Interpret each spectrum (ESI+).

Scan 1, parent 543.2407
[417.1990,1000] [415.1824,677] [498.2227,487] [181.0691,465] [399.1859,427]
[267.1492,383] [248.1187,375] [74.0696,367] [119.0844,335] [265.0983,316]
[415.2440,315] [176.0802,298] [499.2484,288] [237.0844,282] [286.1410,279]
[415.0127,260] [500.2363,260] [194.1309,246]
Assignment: Neutral losses: HNCO to 500.2363, CO2 to 499.2484. Formula: undetermined. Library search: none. Elutes at 785 s.

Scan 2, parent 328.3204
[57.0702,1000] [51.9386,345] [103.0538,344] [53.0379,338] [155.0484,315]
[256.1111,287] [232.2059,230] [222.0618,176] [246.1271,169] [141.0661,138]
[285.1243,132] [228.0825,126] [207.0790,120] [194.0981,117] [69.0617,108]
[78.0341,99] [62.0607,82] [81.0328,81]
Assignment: The ion is C20H42NO2+. Elutes at 788 s.

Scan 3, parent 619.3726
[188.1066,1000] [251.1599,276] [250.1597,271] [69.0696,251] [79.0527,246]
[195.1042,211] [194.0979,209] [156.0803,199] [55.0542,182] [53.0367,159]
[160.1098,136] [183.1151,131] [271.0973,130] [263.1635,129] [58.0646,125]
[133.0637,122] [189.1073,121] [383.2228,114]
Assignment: Ion formula probably C37H51N2O6+. A better scan would help confirm this. Estimated probability 0.77. Elutes at 788 s.
Assigned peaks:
55.0542 C4H7+
58.0646 C3H8N+
69.0696 C5H9+
133.0637 C9H9O+
156.0803 C11H10N+
188.1066 C12H14NO+
195.1042 C14H13N+•
250.1597 C18H20N+
251.1599 C10H23N2O5+
263.1635 C16H23O3+
271.0973 C16H15O4+
383.2228 C24H31O4+
Candidates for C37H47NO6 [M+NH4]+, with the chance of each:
Janthitrem A, C=C(C)C1OC2CCC3(C)C4(C)c5[nH]c6cc7c(cc6c5CC4CCC3(O)C23OC3C1O)C(O)C1C7=CC(C)(C)OC1(C)C 6%
CC(C)(O)C1OC2CCC3(C)C(O)(CCC4Cc5c([nH]c6ccc7c(c56)CC5C(C7=O)C(C)(C)OC5(C)C)C43C)C2=CC1=O 6%
something else 88%

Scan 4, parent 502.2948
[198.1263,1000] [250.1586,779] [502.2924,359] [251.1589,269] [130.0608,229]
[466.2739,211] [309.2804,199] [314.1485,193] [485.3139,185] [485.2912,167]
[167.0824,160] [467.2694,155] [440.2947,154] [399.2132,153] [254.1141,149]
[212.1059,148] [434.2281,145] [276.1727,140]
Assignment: [M+H]+ of C32H39NO4; a weak lead is C=CC(C)(C)c1cccc2[nH]c3c(c12)CC1CCC2(O)C4=CC(=O)C5OC4(CCC2(C)C31C)OC5(C)C or something close to it. A better scan would help confirm this. Estimated probability 0.69. Elutes at 789 s.
Assigned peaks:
198.1263 C14H16N+
212.1059 C14H14NO+
250.1586 C18H20N+
276.1727 C20H22N+
440.2947 C31H38NO+
466.2739 C32H36NO2+
485.2912 C32H39NO3+•
502.2924 C32H40NO4+ precursor
Candidates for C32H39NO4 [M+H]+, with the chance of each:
C=CC(C)(C)c1cccc2[nH]c3c(c12)CC1CCC2(O)C4=CC(=O)C5OC4(CCC2(C)C31C)OC5(C)C 19%
Paspalitrem A, CC(C)=CCc1ccc2[nH]c3c(c2c1)CC1CCC2(O)C4=CC(=O)C5OC4(CCC2(C)C31C)OC5(C)C 6%
Paspalitrem C, CC(C)=CCc1cccc2[nH]c3c(c12)CC1CCC2(O)C4=CC(=O)C5OC4(CCC2(C)C31C)OC5(C)C 5%
beta-Aflatrem, C=CC(C)(C)c1ccc2[nH]c3c(c2c1)CC1CCC2(O)C4=CC(=O)C5OC4(CCC2(C)C31C)OC5(C)C 3%
something else 67%

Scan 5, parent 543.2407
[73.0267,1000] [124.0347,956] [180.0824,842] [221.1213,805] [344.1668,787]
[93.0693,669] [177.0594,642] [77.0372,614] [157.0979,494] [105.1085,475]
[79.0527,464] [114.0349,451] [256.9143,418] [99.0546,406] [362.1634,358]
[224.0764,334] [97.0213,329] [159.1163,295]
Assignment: By mass alone: 159.1163 C12H15+, 99.0546 C4H7N2O+, 93.0693 C7H9+. Formula: undetermined. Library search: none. Elutes at 787 s.

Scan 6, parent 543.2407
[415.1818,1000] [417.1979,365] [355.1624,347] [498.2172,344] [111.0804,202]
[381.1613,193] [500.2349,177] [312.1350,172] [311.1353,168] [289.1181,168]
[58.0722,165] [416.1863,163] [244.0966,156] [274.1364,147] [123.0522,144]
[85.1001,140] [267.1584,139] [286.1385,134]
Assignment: Neutral losses: HNCO to 500.2349, CH3NO to 498.2172. By mass alone: 85.1001 C6H13+. Formula: undetermined. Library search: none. Elutes at 783 s.

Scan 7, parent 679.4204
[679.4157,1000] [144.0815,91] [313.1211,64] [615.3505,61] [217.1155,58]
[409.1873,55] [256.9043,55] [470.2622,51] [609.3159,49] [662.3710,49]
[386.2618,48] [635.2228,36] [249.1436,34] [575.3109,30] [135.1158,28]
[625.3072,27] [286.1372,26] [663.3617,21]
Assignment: Ion formula probably C39H60NaO8+. This ion alone may not settle the call. Elutes at 791 s.

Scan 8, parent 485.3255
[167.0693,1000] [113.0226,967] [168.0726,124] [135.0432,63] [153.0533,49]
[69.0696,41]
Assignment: Likely Nalanthalide, C=C1CCC2C(C)(CCC=C(C)C)C(OC(C)=O)CCC2(C)C1Cc1c(OC)oc(C)c(C)c1=O (C30H44O5, [M+H]+). Estimated probability 0.78. Elutes at 791 s.
Assigned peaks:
69.0696 C5H9+ (piece *CC=C(C)C)
113.0226 C5H5O3+
135.0432 C8H7O2+
167.0693 C9H11O3+ (piece *Cc1c(OC)oc(C)c(C)c1=O)
Candidates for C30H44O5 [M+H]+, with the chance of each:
Nalanthalide, C=C1CCC2C(C)(CCC=C(C)C)C(OC(C)=O)CCC2(C)C1Cc1c(OC)oc(C)c(C)c1=O 78%
something else 22%

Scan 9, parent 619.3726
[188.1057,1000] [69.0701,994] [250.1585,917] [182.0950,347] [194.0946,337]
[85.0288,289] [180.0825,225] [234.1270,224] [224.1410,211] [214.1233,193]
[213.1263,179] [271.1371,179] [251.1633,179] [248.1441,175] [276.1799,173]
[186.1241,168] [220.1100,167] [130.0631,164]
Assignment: Ion formula probably C37H51N2O6+. A better scan would help confirm this. Estimated probability 0.78. Elutes at 790 s.
Assigned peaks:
69.0701 C5H9+
85.0288 C4H5O2+
182.0950 C13H12N+
188.1057 C12H14NO+
194.0946 C11H14O3+•
213.1263 C15H17O+
214.1233 C14H16NO+
220.1100 C13H16O3+•
224.1410 C13H20O3+•
234.1270 C17H16N+
248.1441 C18H18N+
250.1585 C18H20N+
276.1799 C13H26NO5+
Candidates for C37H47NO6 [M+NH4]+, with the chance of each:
Janthitrem A, C=C(C)C1OC2CCC3(C)C4(C)c5[nH]c6cc7c(cc6c5CC4CCC3(O)C23OC3C1O)C(O)C1C7=CC(C)(C)OC1(C)C 6%
CC(C)(O)C1OC2CCC3(C)C(O)(CCC4Cc5c([nH]c6ccc7c(c56)CC5C(C7=O)C(C)(C)OC5(C)C)C43C)C2=CC1=O 6%
something else 88%

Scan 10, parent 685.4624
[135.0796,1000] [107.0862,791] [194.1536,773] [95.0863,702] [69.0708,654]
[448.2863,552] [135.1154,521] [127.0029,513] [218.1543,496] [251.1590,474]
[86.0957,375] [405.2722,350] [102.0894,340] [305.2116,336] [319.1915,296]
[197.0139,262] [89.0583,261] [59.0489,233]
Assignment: By mass alone: 127.0029 C5H3O4+, 107.0862 C8H11+, 95.0863 C7H11+, 86.0957 C5H12N+, 59.0489 C3H7O+. Commonly read as 86.0957 (leucine or isoleucine immonium), though other structures fit. Formula: undetermined. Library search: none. Elutes at 789 s.

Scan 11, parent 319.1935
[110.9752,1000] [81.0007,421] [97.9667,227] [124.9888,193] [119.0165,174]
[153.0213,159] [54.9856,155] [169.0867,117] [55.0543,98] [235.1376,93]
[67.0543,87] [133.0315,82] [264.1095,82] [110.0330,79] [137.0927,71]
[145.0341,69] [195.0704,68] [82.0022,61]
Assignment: By mass alone: 67.0543 C5H7+, 55.0543 C4H7+. Formula candidates: C16H31O4S+ 0.18. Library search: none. Elutes at 787 s.

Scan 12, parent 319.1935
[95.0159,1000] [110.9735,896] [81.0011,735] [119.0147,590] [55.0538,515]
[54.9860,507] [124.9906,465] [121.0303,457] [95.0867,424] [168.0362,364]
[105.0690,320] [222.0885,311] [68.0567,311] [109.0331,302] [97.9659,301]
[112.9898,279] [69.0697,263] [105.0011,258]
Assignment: By mass alone: 105.0690 C8H9+, 69.0697 C5H9+, 55.0538 C4H7+. Formula: undetermined. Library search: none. Elutes at 786 s.

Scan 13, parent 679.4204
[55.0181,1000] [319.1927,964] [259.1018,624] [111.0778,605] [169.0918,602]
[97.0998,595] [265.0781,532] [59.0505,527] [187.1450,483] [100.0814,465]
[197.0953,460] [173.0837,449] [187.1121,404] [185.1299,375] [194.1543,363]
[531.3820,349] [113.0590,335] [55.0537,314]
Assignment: Ion formula probably C39H60NaO8+. This ion alone may not settle the call. Elutes at 791 s.

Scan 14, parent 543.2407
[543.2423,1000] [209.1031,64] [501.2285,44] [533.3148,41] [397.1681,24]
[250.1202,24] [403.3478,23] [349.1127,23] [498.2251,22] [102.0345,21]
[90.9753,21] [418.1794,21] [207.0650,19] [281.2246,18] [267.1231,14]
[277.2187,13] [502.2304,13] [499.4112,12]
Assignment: Neutral losses: C2H2O to 501.2285. By mass alone: 102.0345 C7H4N+. Formula: undetermined. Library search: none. Elutes at 785 s.

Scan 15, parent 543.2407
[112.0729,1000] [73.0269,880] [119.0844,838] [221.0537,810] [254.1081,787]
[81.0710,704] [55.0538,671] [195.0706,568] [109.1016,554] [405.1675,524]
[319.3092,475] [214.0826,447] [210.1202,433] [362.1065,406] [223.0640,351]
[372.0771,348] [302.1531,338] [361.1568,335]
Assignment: By mass alone: 109.1016 C8H13+, 55.0538 C4H7+. Formula: undetermined. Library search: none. Elutes at 783 s.

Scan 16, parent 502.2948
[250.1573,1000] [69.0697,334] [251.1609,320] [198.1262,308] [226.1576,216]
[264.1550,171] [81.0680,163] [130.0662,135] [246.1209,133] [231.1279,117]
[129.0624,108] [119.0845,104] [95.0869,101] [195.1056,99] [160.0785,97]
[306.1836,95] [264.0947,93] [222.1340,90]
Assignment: [M+H]+ of C32H39NO4; a weak lead is C=CC(C)(C)c1cccc2[nH]c3c(c12)CC1CCC2(O)C4=CC(=O)C5OC4(CCC2(C)C31C)OC5(C)C or something close to it. A better scan would help confirm this. Estimated probability 0.69. Elutes at 791 s.
Assigned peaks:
69.0697 C5H9+
119.0845 C9H11+
226.1576 C16H20N+
250.1573 C18H20N+
306.1836 C21H24NO+
Candidates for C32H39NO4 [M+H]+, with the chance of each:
C=CC(C)(C)c1cccc2[nH]c3c(c12)CC1CCC2(O)C4=CC(=O)C5OC4(CCC2(C)C31C)OC5(C)C 19%
Paspalitrem A, CC(C)=CCc1ccc2[nH]c3c(c2c1)CC1CCC2(O)C4=CC(=O)C5OC4(CCC2(C)C31C)OC5(C)C 6%
Paspalitrem C, CC(C)=CCc1cccc2[nH]c3c(c12)CC1CCC2(O)C4=CC(=O)C5OC4(CCC2(C)C31C)OC5(C)C 5%
beta-Aflatrem, C=CC(C)(C)c1ccc2[nH]c3c(c2c1)CC1CCC2(O)C4=CC(=O)C5OC4(CCC2(C)C31C)OC5(C)C 3%
something else 67%

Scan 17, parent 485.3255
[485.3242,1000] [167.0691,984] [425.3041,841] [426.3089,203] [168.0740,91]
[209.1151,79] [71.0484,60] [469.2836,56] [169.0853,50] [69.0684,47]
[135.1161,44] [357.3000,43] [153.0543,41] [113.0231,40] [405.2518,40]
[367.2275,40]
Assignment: Likely Nalanthalide, C=C1CCC2C(C)(CCC=C(C)C)C(OC(C)=O)CCC2(C)C1Cc1c(OC)oc(C)c(C)c1=O (C30H44O5, [M+H]+). Likely class: Prenol lipids. Estimated probability 0.76. Elutes at 790 s.
Assigned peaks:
71.0484 C4H7O+
113.0231 C5H5O3+
135.1161 C10H15+
153.0543 C8H9O3+ (piece *c1c(OC)oc(C)c(C)c1=O)
167.0691 C9H11O3+ (piece *Cc1c(OC)oc(C)c(C)c1=O)
169.0853 C9H13O3+ (piece *Cc1c(OC)oc(C)c(C)c1=O)
367.2275 C24H31O3+
425.3041 C28H41O3+
485.3242 C30H45O5+ precursor
Candidates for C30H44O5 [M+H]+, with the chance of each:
Nalanthalide, C=C1CCC2C(C)(CCC=C(C)C)C(OC(C)=O)CCC2(C)C1Cc1c(OC)oc(C)c(C)c1=O 76%
something else 24%

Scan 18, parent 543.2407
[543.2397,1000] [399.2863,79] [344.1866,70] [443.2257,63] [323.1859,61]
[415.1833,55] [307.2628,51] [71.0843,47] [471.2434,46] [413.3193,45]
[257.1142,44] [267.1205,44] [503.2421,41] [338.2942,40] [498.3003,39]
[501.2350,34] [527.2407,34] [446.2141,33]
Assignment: Ion formula probably C24H40NaO12+. The call may need more than this one scan. Elutes at 786 s.

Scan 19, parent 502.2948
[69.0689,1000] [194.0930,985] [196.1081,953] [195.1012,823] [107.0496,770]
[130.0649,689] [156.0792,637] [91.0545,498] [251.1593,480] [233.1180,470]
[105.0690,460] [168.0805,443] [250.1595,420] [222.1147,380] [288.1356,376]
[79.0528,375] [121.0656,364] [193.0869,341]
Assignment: [M+H]+ of C32H39NO4; a weak lead is C=CC(C)(C)c1cccc2[nH]c3c(c12)CC1CCC2(O)C4=CC(=O)C5OC4(CCC2(C)C31C)OC5(C)C or something close to it. A better scan would help confirm this. Estimated probability 0.69. Elutes at 789 s.
Assigned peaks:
69.0689 C5H9+
91.0545 C7H7+
105.0690 C8H9+
107.0496 C7H7O+
121.0656 C8H9O+
130.0649 C9H8N+
168.0805 C12H10N+
193.0869 C11H13O3+
194.0930 C11H14O3+•
195.1012 C11H15O3+
196.1081 C11H16O3+•
233.1180 C14H17O3+
250.1595 C18H20N+
288.1356 C17H20O4+•
Candidates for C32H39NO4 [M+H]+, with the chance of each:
C=CC(C)(C)c1cccc2[nH]c3c(c12)CC1CCC2(O)C4=CC(=O)C5OC4(CCC2(C)C31C)OC5(C)C 19%
Paspalitrem A, CC(C)=CCc1ccc2[nH]c3c(c2c1)CC1CCC2(O)C4=CC(=O)C5OC4(CCC2(C)C31C)OC5(C)C 6%
Paspalitrem C, CC(C)=CCc1cccc2[nH]c3c(c12)CC1CCC2(O)C4=CC(=O)C5OC4(CCC2(C)C31C)OC5(C)C 5%
beta-Aflatrem, C=CC(C)(C)c1ccc2[nH]c3c(c2c1)CC1CCC2(O)C4=CC(=O)C5OC4(CCC2(C)C31C)OC5(C)C 3%
something else 67%

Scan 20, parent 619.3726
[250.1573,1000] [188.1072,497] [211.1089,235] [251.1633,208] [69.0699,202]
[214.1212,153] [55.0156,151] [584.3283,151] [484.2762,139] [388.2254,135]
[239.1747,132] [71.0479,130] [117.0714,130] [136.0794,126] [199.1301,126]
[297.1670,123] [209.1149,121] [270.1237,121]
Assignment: Ion formula probably C37H51N2O6+. A better scan would help confirm this. Estimated probability 0.79. Elutes at 790 s.
Assigned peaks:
69.0699 C5H9+
188.1072 C12H14NO+
214.1212 C14H16NO+
239.1747 C13H23N2O2+
250.1573 C18H20N+
270.1237 C17H18O3+•
388.2254 C26H30NO2+
484.2762 C36H36O+•
Candidates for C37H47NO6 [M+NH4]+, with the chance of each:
Janthitrem A, C=C(C)C1OC2CCC3(C)C4(C)c5[nH]c6cc7c(cc6c5CC4CCC3(O)C23OC3C1O)C(O)C1C7=CC(C)(C)OC1(C)C 6%
CC(C)(O)C1OC2CCC3(C)C(O)(CCC4Cc5c([nH]c6ccc7c(c56)CC5C(C7=O)C(C)(C)OC5(C)C)C43C)C2=CC1=O 6%
something else 88%

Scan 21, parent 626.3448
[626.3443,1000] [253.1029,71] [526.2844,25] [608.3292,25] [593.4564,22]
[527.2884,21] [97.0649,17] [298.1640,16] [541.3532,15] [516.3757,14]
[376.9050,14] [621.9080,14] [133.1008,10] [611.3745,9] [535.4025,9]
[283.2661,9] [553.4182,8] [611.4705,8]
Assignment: By mass alone: 133.1008 C10H13+, 97.0649 C6H9O+. Formula: undetermined. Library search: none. Elutes at 790 s.

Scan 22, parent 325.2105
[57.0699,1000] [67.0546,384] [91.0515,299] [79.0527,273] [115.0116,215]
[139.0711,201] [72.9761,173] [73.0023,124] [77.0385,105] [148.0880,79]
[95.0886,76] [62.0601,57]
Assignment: By mass alone: 77.0385 C6H5+, 67.0546 C5H7+, 62.0601 C2H8NO+, 57.0699 C4H9+. Formula candidates: C17H29N2O4+ 0.12. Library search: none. Elutes at 784 s.

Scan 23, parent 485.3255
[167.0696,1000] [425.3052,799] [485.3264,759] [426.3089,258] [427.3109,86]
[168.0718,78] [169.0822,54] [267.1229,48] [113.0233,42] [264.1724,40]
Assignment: Likely Nalanthalide, C=C1CCC2C(C)(CCC=C(C)C)C(OC(C)=O)CCC2(C)C1Cc1c(OC)oc(C)c(C)c1=O (C30H44O5, [M+H]+). Estimated probability 0.77. Elutes at 791 s.
Assigned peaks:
113.0233 C5H5O3+
167.0696 C9H11O3+ (piece *Cc1c(OC)oc(C)c(C)c1=O)
267.1229 C14H19O5+
425.3052 C28H41O3+
485.3264 C30H45O5+ precursor
Candidates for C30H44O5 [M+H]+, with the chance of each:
Nalanthalide, C=C1CCC2C(C)(CCC=C(C)C)C(OC(C)=O)CCC2(C)C1Cc1c(OC)oc(C)c(C)c1=O 77%
something else 23%

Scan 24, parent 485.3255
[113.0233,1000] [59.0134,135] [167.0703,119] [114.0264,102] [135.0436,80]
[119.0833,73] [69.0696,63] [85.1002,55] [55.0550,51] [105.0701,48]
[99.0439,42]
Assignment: Likely Nalanthalide, C=C1CCC2C(C)(CCC=C(C)C)C(OC(C)=O)CCC2(C)C1Cc1c(OC)oc(C)c(C)c1=O (C30H44O5, [M+H]+). Estimated probability 0.83. Elutes at 790 s.
Assigned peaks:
55.0550 C4H7+ (piece *C=C(C)C)
59.0134 C2H3O2+
69.0696 C5H9+ (piece *CC=C(C)C)
85.1002 C6H13+ (piece *CCC=C(C)C)
99.0439 C5H7O2+
105.0701 C8H9+
113.0233 C5H5O3+
135.0436 C8H7O2+
167.0703 C9H11O3+ (piece *Cc1c(OC)oc(C)c(C)c1=O)
Candidates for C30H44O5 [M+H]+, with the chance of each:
Nalanthalide, C=C1CCC2C(C)(CCC=C(C)C)C(OC(C)=O)CCC2(C)C1Cc1c(OC)oc(C)c(C)c1=O 83%
something else 17%

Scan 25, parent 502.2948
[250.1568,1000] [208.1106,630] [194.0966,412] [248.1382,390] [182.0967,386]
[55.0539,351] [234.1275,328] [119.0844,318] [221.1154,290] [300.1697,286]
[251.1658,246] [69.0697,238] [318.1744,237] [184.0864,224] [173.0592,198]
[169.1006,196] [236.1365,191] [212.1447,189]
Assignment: [M+H]+ of C32H39NO4; probably C=CC(C)(C)c1cccc2[nH]c3c(c12)CC1CCC2(O)C4=CC(=O)C5OC4(CCC2(C)C31C)OC5(C)C or a near isomer. Estimated probability 0.74. Elutes at 789 s.
Assigned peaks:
55.0539 C4H7+
69.0697 C5H9+
119.0844 C9H11+
169.1006 C13H13+
173.0592 C11H9O2+
182.0967 C13H12N+
194.0966 C14H12N+
208.1106 C15H14N+
234.1275 C17H16N+
250.1568 C15H22O3+•
251.1658 C18H21N+•
300.1697 C19H24O3+•
Candidates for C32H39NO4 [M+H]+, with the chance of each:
C=CC(C)(C)c1cccc2[nH]c3c(c12)CC1CCC2(O)C4=CC(=O)C5OC4(CCC2(C)C31C)OC5(C)C 31%
Paspalitrem A, CC(C)=CCc1ccc2[nH]c3c(c2c1)CC1CCC2(O)C4=CC(=O)C5OC4(CCC2(C)C31C)OC5(C)C 9%
Paspalitrem C, CC(C)=CCc1cccc2[nH]c3c(c12)CC1CCC2(O)C4=CC(=O)C5OC4(CCC2(C)C31C)OC5(C)C 8%
beta-Aflatrem, C=CC(C)(C)c1ccc2[nH]c3c(c2c1)CC1CCC2(O)C4=CC(=O)C5OC4(CCC2(C)C31C)OC5(C)C 4%
something else 48%

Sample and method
Listed for the study as a whole: Tolypocladium inflatum, Tolypocladium geodes, Tolypocladium cylindrosporum, Tolypocladium tundrense
Mass spectrometer: 6545 Q-TOF LC/MS
Preparation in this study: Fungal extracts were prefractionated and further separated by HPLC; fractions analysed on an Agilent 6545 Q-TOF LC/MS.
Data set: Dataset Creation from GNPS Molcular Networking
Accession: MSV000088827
